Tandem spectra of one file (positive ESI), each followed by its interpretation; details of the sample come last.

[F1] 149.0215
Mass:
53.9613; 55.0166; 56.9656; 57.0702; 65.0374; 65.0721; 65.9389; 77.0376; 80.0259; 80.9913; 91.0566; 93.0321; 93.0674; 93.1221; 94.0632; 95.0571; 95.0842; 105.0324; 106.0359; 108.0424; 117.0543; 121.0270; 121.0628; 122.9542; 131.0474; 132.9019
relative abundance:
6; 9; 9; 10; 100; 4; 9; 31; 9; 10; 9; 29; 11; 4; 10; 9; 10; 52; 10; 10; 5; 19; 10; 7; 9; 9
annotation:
-; -; -; -; C5H5+ (C3O3 lost); -; -; C6H5+ (C2O3 lost); -; -; -; C6H5O+ (C2O2 lost); -; -; -; -; -; C7H5O+ (CO2 lost); -; -; -; C7H5O2+ (CO lost); -; -; -; -
Annotation?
Tentative composition C8H5O3+. Elutes at 4.8 min.

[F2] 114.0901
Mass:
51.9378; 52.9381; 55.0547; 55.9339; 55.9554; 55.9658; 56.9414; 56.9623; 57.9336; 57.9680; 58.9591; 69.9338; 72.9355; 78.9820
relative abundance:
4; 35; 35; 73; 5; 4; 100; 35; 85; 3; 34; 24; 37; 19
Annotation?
Ion formula C6H12NO+; adduct and structure open. This scan alone may not settle the call. Much of the strong signal is not assigned to this ion. Elutes at 4.9 min.

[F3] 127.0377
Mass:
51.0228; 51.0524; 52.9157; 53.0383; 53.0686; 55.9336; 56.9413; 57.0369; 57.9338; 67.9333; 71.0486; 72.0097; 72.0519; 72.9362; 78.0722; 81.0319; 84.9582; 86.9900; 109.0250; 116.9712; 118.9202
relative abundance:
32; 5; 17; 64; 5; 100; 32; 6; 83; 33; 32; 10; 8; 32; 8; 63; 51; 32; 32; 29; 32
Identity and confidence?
Tentative composition C6H7O3+. Much of the strong signal is not assigned to this ion. Elutes at 5.0 min.

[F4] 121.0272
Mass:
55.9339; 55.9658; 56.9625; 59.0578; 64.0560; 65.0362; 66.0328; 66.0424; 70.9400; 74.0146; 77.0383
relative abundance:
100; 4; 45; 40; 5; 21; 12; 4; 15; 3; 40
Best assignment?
Ion formula C7H5O2+; adduct and structure open. This scan alone may not settle the call. Much of the strong signal is not assigned to this ion. Elutes at 5.1 min.

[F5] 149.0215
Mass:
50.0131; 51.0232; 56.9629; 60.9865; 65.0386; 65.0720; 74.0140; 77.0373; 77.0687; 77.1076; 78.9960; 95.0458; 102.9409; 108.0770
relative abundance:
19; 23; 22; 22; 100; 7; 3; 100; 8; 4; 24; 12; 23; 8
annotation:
-; C4H3+ (C4H2O3 lost); -; -; C5H5+ (C3O3 lost); -; -; C6H5+ (C2O3 lost); -; -; -; -; -; -
Which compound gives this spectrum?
Tentative composition C8H5O3+. Elutes at 5.3 min.

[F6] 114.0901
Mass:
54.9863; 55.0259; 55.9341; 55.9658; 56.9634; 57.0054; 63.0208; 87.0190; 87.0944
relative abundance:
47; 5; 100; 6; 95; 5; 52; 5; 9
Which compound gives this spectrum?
Ion formula C6H12NO+; adduct and structure open. This scan alone may not settle the call. Much of the strong signal is not assigned to this ion. Elutes at 5.6 min.

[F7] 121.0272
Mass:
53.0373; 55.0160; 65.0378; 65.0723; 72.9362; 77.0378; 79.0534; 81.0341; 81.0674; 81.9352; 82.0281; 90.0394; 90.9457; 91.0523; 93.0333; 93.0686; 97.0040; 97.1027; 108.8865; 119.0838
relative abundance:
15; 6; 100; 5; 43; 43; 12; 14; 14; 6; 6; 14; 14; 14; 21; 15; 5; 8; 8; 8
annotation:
-; -; C5H5+ (C2O2 lost); -; -; C6H5+ (CO2 lost); -; -; -; -; -; -; -; -; C6H5O+ (CO lost); -; -; -; -; -
Best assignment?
Likely formula C7H4O2 ([M+H]+, ion C7H5O2+). Elutes at 5.7 min.
Chance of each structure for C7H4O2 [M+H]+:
8-oxabicyclo[3.2.1]octa-1(7),3,5-trien-2-one, O=c1ccc2ccc1o2: 0.17
something else: 0.83

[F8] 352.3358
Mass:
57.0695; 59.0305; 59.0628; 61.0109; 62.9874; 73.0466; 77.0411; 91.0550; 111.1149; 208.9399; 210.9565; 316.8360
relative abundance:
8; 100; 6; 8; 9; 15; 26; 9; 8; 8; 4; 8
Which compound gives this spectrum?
Low-mass fragments fit 111.1149 C8H15+, 57.0695 C4H9+. Elutes at 5.7 min.

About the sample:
Acquired on: 6520 Quadrupole Time-of-Flight LC/MS
Run type: blank
Study: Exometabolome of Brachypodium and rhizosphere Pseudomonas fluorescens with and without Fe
